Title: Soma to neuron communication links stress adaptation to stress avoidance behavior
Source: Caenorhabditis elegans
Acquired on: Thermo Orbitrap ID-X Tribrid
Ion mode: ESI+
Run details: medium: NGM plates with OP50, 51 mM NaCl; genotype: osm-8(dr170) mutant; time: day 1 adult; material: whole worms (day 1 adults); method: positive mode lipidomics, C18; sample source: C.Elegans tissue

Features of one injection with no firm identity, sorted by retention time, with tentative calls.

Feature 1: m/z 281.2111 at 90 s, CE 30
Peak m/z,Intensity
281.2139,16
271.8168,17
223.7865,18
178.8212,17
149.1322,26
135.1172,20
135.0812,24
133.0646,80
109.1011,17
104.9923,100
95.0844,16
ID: Tentative composition C17H29O3+. A better scan would help confirm this. The spectrum may be mixed.

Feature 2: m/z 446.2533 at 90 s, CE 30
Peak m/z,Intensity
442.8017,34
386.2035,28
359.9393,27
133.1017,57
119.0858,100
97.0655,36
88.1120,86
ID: Tentative composition C25H36NO6+. This ion alone may not settle the call. The spectrum may be mixed.
Peak formulas, by exact mass: 88.1120 = C5H14N+ | 97.0655 = C6H9O+ | 119.0858 = C9H11+ | 133.1017 = C10H13+

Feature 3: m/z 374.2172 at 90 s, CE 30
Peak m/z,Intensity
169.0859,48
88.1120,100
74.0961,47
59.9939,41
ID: Tentative composition C18H32NO7+. A better scan would help confirm this. The spectrum may be mixed.
Peak formulas, by exact mass: 74.0961 = C4H12N+ | 88.1120 = C5H14N+ | 169.0859 = C9H13O3+

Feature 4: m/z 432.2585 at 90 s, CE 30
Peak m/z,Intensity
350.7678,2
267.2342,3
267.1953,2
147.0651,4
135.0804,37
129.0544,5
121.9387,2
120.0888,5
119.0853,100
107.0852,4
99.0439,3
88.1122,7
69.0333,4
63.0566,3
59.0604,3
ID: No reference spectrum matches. No confident formula. Low-mass fragments fit 135.0804 C9H11O+, 129.0544 C6H9O3+, 119.0853 C9H11+, 88.1122 C5H14N+. The spectrum may be mixed.

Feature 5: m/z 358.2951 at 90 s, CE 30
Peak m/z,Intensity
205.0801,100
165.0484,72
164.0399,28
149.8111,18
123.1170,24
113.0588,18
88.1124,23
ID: Tentative composition C20H40NO4+. A better scan would help confirm this. Much of the strong signal is not assigned to this ion. The spectrum may be mixed.

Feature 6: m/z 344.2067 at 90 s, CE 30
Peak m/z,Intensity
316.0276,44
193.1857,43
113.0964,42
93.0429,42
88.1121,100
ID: Tentative composition C17H30NO6+. A better scan would help confirm this. The spectrum may be mixed.
Peak formulas, by exact mass: 88.1121 = C5H14N+ | 113.0964 = C7H13O+

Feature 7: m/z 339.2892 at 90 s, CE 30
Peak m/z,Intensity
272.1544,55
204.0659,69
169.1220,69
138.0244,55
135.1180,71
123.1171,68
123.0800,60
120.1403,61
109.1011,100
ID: Tentative composition C21H39O3+. The spectrum may be mixed.

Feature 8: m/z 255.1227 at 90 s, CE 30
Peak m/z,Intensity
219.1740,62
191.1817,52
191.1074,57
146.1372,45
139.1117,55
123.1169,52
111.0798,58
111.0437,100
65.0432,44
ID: Tentative composition C13H19O5+. A better scan would help confirm this. The spectrum may be mixed.
Peak formulas, by exact mass: 111.0437 = C6H7O2+ | 111.0798 = C7H11O+ | 123.1169 = C9H15+ | 139.1117 = C9H15O+

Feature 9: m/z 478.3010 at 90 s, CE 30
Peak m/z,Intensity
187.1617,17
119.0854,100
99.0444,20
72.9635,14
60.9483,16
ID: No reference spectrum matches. Tentative formulas, best first: C23H44NO9+ 0.08. Low-mass fragments fit 119.0854 C9H11+. The spectrum may be mixed.

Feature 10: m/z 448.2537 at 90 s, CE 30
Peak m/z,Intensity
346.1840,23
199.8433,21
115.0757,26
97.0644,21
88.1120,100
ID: Tentative composition C21H38NO9+. This ion alone may not settle the call. The spectrum may be mixed.
Peak formulas, by exact mass: 88.1120 = C5H14N+ | 97.0644 = C6H9O+ | 115.0757 = C6H11O2+

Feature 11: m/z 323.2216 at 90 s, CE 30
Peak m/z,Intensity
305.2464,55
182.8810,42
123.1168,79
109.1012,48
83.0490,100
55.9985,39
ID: Tentative composition C19H31O4+. The spectrum may be mixed.
Peak formulas, by exact mass: 83.0490 = C5H7O+ | 109.1012 = C8H13+ | 123.1168 = C9H15+

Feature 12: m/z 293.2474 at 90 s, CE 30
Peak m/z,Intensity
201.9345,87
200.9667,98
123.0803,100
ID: Tentative composition C19H33O2+. A better scan would help confirm this. The spectrum may be mixed.

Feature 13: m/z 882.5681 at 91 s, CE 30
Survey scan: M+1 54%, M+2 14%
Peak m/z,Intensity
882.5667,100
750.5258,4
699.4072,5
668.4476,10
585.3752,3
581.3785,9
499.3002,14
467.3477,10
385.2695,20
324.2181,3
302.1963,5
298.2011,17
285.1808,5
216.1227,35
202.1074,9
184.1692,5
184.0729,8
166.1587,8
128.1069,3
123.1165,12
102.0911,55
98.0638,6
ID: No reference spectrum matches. No confident formula. Low-mass fragments fit 166.1587 C11H20N+, 128.1069 C7H14NO+, 123.1165 C9H15+, 102.0911 C5H12NO+.

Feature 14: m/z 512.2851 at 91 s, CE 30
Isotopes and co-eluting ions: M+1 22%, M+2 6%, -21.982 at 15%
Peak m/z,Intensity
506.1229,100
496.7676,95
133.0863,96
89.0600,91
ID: Tentative composition C26H42NO9+. A better scan would help confirm this. Much of the strong signal is not assigned to this ion.

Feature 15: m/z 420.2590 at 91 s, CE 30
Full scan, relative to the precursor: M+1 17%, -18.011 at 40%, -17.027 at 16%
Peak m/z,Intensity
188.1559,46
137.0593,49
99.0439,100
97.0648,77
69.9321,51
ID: Tentative composition C20H38NO8+. A better scan would help confirm this.
Peak formulas, by exact mass: 97.0648 = C6H9O+ | 99.0439 = C5H7O2+ | 137.0593 = C8H9O2+ | 188.1559 = C14H20+•

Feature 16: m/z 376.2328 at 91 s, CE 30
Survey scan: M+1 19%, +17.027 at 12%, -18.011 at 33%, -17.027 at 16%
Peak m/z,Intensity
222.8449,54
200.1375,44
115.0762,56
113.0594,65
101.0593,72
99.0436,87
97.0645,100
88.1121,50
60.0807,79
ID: Tentative composition C18H34NO7+.
Peak formulas, by exact mass: 60.0807 = C3H10N+ | 88.1121 = C5H14N+ | 97.0645 = C6H9O+ | 99.0436 = C5H7O2+ | 101.0593 = C5H9O2+ | 113.0594 = C6H9O2+

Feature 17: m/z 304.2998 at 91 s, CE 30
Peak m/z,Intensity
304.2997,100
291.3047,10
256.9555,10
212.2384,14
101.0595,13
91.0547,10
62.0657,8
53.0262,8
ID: Tentative composition C21H38N+. The spectrum may be mixed.

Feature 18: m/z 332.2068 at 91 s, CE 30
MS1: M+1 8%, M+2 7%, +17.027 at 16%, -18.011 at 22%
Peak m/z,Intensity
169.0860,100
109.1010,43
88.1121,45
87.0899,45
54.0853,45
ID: Tentative composition C16H30NO6+. A better scan would help confirm this.
Peak formulas, by exact mass: 88.1121 = C5H14N+ | 109.1010 = C8H13+ | 169.0860 = C9H13O3+

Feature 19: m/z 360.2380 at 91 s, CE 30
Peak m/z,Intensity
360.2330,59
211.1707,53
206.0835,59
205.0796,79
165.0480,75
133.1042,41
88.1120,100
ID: Tentative composition C18H34NO6+. A better scan would help confirm this. The spectrum may be mixed.

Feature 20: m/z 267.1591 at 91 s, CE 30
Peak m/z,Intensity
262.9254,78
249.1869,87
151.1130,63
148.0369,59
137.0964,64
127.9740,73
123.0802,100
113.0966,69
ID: Tentative composition C15H23O4+. Much of the strong signal is not assigned to this ion. The spectrum may be mixed.

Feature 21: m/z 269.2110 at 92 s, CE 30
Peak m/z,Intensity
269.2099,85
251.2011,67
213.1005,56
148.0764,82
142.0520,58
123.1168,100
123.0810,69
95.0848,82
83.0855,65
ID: Tentative composition C16H29O3+. The spectrum may be mixed.
Candidates for C16H28O3 [M+H]+, with the chance of each: CCC1(C)OC1CCC(C)CCCC(C)=CC(=O)O (0.10) | 3-dodecyloxolane-2,5-dione, CCCCCCCCCCCCC1CC(=O)OC1=O (0.04) | none of these (0.86)
Peak formulas, by exact mass: 83.0855 = C6H11+ | 95.0848 = C7H11+ | 123.0810 = C8H11O+ | 123.1168 = C9H15+ | 269.2099 = precursor

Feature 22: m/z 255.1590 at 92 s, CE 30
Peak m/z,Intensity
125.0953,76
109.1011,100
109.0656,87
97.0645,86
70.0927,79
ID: Tentative composition C14H23O4+. The spectrum may be mixed.
Candidates for C14H22O4 [M+H]+, with the chance of each: Nipyrone C, CCC(C)(O)CC(C)c1cc(OC)c(C)c(=O)o1 (0.26) | none of these (0.74)
Peak formulas, by exact mass: 97.0645 = C6H9O+ | 109.1011 = C8H13+ | 125.0953 = C8H13O+
